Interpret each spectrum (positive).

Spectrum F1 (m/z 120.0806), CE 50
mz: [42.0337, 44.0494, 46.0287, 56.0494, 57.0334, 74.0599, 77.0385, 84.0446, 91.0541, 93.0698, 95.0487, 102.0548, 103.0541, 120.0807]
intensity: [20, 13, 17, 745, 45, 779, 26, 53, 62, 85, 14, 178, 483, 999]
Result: Mass differences fit NH3 to 103.0541. Fragment formulas: 103.0541 C8H7+, 93.0698 C7H9+, 91.0541 C7H7+, 56.0494 C3H6N+. The ion is C8H10N+. May be an in-source fragment. The spectrum may be mixed. It comes off at 581 s.

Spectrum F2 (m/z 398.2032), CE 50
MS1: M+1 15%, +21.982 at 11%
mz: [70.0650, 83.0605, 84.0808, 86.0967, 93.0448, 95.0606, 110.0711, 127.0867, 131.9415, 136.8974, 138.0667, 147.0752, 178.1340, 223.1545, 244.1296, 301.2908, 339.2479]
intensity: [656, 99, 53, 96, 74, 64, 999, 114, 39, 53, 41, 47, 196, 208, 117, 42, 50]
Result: Peaks explained: 110.0711 C5H8N3+, 70.0650 C4H8N+. Tentatively CC(C)CC(NC(=O)C(N)Cc1cnc[nH]1)C(=O)NC(CCC(=O)O)C(=O)O or a related isomer (C17H27N5O6, [M+H]+). Likely class: Polypeptides. It comes off at 581 s.

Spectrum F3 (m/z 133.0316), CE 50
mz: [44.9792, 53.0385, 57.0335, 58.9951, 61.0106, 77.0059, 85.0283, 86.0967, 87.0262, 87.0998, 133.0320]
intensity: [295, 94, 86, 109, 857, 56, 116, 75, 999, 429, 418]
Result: Mass differences fit CH2O2 to 87.0262. Assigned ions: 87.0262 C4H7S+, 61.0106 C2H5S+, 44.9792 CHS+. C5H9O2S+; most likely C5H8O2S as [M+H]+. No structure assigned. The spectrum may be mixed. It comes off at 581 s.
Structure candidates for C5H8O2S [M+H]+, most likely first: 3-methylsulfanyloxolan-2-one, CSC1CCOC1=O 0.19; not listed 0.81

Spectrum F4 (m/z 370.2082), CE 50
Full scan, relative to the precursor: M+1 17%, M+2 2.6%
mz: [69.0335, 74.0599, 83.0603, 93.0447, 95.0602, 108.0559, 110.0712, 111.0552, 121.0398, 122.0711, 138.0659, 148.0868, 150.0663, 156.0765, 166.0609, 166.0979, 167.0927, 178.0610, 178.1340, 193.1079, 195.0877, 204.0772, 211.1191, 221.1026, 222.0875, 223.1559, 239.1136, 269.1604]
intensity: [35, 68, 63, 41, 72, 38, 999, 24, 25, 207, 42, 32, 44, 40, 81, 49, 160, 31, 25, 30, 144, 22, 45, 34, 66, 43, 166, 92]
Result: Peaks explained: 269.1604 C12H21N4O3+, 239.1136 C10H15N4O3+, 195.0877 C8H11N4O2+, 167.0927 C7H11N4O+, 122.0711 C6H8N3+, 110.0712 C5H8N3+. Tentatively CCC(C)C(NC(=O)C(Cc1cnc[nH]1)NC(=O)C(N)C(C)O)C(=O)O or a related isomer (C16H27N5O5, [M+H]+). Likely class: Polypeptides. It comes off at 581 s.

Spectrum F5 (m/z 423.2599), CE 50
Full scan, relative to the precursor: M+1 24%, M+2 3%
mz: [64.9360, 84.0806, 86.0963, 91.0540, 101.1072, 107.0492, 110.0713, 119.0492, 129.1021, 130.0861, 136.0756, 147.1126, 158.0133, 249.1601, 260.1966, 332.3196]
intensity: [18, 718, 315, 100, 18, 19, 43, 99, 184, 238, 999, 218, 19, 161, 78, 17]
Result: Assigned ions: 147.1126 C6H15N2O2+, 136.0756 C8H10NO+, 130.0861 C6H12NO2+, 129.1021 C6H13N2O+, 86.0963 C5H12N+, 84.0806 C5H10N+. Tentatively tyrosylisoleucyllysine, CCC(C)C(NC(=O)C(N)Cc1ccc(O)cc1)C(=O)NC(CCCCN)C(=O)O or a related isomer (C21H34N4O5, [M+H]+). Likely class: Polypeptides. It comes off at 581 s.
Structure candidates for C21H34N4O5 [M+H]+, most likely first: tyrosylleucyllysine, CC(C)CC(NC(=O)C(N)Cc1ccc(O)cc1)C(=O)NC(CCCCN)C(=O)O 0.18; tyrosylisoleucyllysine, CCC(C)C(NC(=O)C(N)Cc1ccc(O)cc1)C(=O)NC(CCCCN)C(=O)O 0.04; not listed 0.78

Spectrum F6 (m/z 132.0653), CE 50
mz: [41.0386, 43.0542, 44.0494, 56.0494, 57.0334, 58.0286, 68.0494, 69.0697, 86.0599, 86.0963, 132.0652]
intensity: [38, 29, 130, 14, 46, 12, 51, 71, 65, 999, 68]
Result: Peaks explained: 86.0599 C4H8NO+, 68.0494 C4H6N+, 57.0334 C3H5O+, 44.0494 C2H6N+. The ion is C5H10NO3+. Much of the strong signal is not assigned to this ion. The spectrum may be mixed. It comes off at 582 s.

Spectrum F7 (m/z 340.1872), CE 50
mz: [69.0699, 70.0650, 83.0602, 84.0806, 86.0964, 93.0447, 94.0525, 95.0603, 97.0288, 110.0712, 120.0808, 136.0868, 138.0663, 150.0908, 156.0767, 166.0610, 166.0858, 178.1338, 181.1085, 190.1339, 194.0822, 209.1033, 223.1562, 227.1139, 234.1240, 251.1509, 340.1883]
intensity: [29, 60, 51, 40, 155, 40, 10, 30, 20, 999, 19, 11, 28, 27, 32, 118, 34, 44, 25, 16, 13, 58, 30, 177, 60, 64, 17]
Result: Fragments with one fitting formula: 110.0712 C5H8N3+, 86.0964 C5H12N+, 83.0602 C4H7N2+, 70.0650 C4H8N+. Formula candidates: C17H30N3S2+ 0.18. The spectrum may be mixed. It comes off at 582 s.

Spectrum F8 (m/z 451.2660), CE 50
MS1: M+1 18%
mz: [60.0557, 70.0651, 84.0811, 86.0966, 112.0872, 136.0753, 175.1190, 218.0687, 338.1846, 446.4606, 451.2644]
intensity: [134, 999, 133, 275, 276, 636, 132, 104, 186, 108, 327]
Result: Main product ions: 175.1190 C6H15N4O2+, 136.0753 C8H10NO+, 112.0872 C5H10N3+, 86.0966 C5H12N+, 84.0811 C5H10N+, 70.0651 C4H8N+. Tentatively Arg-Tyr-Ile, CCC(C)C(NC(=O)C(Cc1ccc(O)cc1)NC(=O)C(N)CCCN=C(N)N)C(=O)O or a related isomer (C21H34N6O5, [M+H]+). Likely class: Polypeptides. It comes off at 583 s.

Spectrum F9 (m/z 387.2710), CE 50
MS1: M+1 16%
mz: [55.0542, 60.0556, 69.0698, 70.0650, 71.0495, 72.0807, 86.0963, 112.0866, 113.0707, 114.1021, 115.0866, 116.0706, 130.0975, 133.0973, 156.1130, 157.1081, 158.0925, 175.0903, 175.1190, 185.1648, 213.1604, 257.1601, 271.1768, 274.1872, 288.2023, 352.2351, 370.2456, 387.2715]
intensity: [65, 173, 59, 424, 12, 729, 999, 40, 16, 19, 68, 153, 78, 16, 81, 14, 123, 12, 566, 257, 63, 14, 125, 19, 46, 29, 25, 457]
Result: Peaks explained: 185.1648 C10H21N2O+, 175.1190 C6H15N4O2+, 116.0706 C5H10NO2+, 86.0963 C5H12N+, 72.0807 C4H10N+, 70.0650 C4H8N+. Tentatively VIR, CCC(C)C(NC(=O)C(N)C(C)C)C(=O)NC(CCCN=C(N)N)C(=O)O or a related isomer (C17H34N6O4, [M+H]+). It comes off at 583 s.
Structure candidates for C17H34N6O4 [M+H]+, most likely first: VIR, CCC(C)C(NC(=O)C(N)C(C)C)C(=O)NC(CCCN=C(N)N)C(=O)O 0.18; valylleucylarginine, CC(C)CC(NC(=O)C(N)C(C)C)C(=O)NC(CCCN=C(N)N)C(=O)O 0.10; not listed 0.72

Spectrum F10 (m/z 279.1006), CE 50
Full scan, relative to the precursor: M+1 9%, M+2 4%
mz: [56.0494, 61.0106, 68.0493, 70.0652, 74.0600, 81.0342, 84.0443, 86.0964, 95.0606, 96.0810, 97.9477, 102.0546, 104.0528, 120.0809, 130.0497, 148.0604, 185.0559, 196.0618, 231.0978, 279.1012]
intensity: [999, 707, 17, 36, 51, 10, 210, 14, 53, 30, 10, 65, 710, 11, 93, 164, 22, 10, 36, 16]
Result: Main product ions: 104.0528 C4H10NS+, 84.0443 C4H6NO+, 61.0106 C2H5S+, 56.0494 C3H6N+. Tentatively Met-Glu, CSCCC(N)C(=O)NC(CCC(=O)O)C(=O)O or a related isomer (C10H18N2O5S, [M+H]+). Likely class: Carboxylic acids and derivatives. It comes off at 584 s.
Structure candidates for C10H18N2O5S [M+H]+, most likely first: Met-Glu, CSCCC(N)C(=O)NC(CCC(=O)O)C(=O)O 0.61; not listed 0.39

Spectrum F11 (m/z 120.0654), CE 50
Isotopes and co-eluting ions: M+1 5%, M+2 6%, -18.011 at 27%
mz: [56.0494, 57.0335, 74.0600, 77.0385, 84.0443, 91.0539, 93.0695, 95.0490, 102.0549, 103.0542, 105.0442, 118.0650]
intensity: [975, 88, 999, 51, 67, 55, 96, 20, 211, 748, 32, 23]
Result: Mass differences fit H2O to 102.0549, CH2O2 to 74.0600, CH2O2 + H2O to 56.0494. Fragments: 102.0549 C4H8NO2+, 74.0600 C3H8NO+, 57.0335 C3H5O+, 56.0494 C3H6N+. [M+H]+ of C4H9NO3; best candidate, uncertain: threonine, CC(O)C(N)C(=O)O. Likely class: Carboxylic acids and derivatives. It comes off at 584 s.
Structure candidates for C4H9NO3 [M+H]+, most likely first: threonine, CC(O)C(N)C(=O)O 0.59; O=C(O)CNCCO 0.07; not listed 0.34

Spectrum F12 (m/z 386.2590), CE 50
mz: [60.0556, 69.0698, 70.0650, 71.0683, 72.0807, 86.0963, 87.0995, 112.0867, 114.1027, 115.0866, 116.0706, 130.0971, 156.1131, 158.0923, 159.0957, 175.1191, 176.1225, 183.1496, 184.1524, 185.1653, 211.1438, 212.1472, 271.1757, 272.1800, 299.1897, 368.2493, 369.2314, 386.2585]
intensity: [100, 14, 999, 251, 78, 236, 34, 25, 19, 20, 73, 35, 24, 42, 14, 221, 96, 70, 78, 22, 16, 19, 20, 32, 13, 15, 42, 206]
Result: C17H33N6O4+; most likely C17H32N6O4 as [M+H]+. No structure assigned. Likely class: Polypeptides. What was isolated is the M+1 isotope of that ion. It comes off at 584 s.

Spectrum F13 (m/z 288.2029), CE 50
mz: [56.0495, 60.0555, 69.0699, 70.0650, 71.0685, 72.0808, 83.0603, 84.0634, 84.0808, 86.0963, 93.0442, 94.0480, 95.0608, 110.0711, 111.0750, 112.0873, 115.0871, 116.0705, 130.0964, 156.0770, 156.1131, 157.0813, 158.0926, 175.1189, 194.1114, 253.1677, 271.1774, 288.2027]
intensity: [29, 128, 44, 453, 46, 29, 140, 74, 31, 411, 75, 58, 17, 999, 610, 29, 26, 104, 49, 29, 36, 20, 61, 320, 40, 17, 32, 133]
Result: Assigned ions: 110.0711 C5H8N3+, 70.0650 C4H8N+. Tentatively isoleucylarginine, CCC(C)C(N)C(=O)NC(CCCN=C(N)N)C(=O)O or a related isomer (C12H25N5O3, [M+H]+). The spectrum may be mixed. It comes off at 584 s.

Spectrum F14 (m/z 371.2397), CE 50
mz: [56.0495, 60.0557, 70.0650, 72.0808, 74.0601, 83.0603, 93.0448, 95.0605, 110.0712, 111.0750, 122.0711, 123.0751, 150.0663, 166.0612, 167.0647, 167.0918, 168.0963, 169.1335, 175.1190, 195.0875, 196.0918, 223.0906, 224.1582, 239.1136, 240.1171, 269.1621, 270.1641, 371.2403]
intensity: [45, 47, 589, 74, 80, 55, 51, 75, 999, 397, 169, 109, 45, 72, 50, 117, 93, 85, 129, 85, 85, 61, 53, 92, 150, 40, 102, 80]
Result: Tentatively prolylvalylarginine, CC(C)C(NC(=O)C1CCCN1)C(=O)NC(CCCN=C(N)N)C(=O)O or a related isomer (C16H30N6O4, [M+H]+). Likely class: Polypeptides. A better scan would help confirm this. The spectrum may be mixed. It comes off at 584 s.
Structure candidates for C16H30N6O4 [M+H]+, most likely first: prolylvalylarginine, CC(C)C(NC(=O)C1CCCN1)C(=O)NC(CCCN=C(N)N)C(=O)O 0.58; not listed 0.42

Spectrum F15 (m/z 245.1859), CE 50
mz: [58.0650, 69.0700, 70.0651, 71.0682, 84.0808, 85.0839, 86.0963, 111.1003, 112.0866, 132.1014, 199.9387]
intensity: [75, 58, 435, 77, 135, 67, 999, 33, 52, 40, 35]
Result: Fragments: 132.1014 C6H14NO2+, 86.0963 C5H12N+, 84.0808 C5H10N+, 70.0651 C4H8N+, 69.0700 C5H9+, 58.0650 C3H8N+. Tentatively H-Leu-Ile-OH, CCC(C)C(NC(=O)C(N)CC(C)C)C(=O)O or a related isomer (C12H24N2O3, [M+H]+). Likely class: Carboxylic acids and derivatives. It comes off at 584 s.

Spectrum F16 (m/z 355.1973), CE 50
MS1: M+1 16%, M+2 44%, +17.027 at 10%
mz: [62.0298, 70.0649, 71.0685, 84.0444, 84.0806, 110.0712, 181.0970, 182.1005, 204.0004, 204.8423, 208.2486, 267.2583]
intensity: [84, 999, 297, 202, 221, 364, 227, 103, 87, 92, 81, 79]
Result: Peaks explained: 181.0970 C9H13N2O2+, 110.0712 C5H8N3+, 70.0649 C4H8N+. C16H27N4O5+; most likely C16H26N4O5 as [M+H]+. No structure assigned. It comes off at 585 s.

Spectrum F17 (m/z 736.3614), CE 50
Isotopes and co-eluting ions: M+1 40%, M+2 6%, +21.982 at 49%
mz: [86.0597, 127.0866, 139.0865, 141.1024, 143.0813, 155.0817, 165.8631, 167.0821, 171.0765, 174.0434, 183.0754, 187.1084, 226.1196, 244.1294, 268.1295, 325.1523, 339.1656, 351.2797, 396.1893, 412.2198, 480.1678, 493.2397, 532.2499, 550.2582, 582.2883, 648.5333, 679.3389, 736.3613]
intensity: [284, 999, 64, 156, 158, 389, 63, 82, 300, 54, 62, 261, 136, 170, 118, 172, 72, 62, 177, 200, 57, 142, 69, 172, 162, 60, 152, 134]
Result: Fragment formulas: 171.0765 C7H11N2O3+, 155.0817 C7H11N2O2+, 127.0866 C6H11N2O+, 86.0597 C4H8NO+. C32H50N9O11+; most likely C32H49N9O11 as [M+H]+. No structure assigned. It comes off at 585 s.
Structure candidates for C32H49N9O11 [M+H]+, most likely first: CC(NC(=O)C1CCCN1C(=O)CNC(=O)C(C)NC(=O)C1CCCN1C(=O)CNC(=O)C1CC(O)CN1C(=O)C1CCCN1C(=O)CN)C(=O)O (in silico) 0.16; not listed 0.84

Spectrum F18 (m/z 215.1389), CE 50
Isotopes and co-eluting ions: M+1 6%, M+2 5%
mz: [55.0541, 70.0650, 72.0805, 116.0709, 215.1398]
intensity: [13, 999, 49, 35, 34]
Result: Tentatively H-Pro-Val-OH, CC(C)C(NC(=O)C1CCCN1)C(=O)O or a related isomer (C10H18N2O3, [M+H]+). It comes off at 585 s.
Structure candidates for C10H18N2O3 [M+H]+, most likely first: H-Pro-Val-OH, CC(C)C(NC(=O)C1CCCN1)C(=O)O 0.39; not listed 0.61

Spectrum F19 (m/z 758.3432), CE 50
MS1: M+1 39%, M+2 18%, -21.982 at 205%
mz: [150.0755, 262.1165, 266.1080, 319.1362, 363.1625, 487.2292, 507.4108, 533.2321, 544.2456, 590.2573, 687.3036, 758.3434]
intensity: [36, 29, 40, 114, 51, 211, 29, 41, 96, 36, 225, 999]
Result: C32H49N9NaO11+; most likely C32H49N9O11 as [M+Na]+. No structure assigned. It comes off at 585 s.

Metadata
Mass spectrometer: Thermo Orbitrap Exploris 240
This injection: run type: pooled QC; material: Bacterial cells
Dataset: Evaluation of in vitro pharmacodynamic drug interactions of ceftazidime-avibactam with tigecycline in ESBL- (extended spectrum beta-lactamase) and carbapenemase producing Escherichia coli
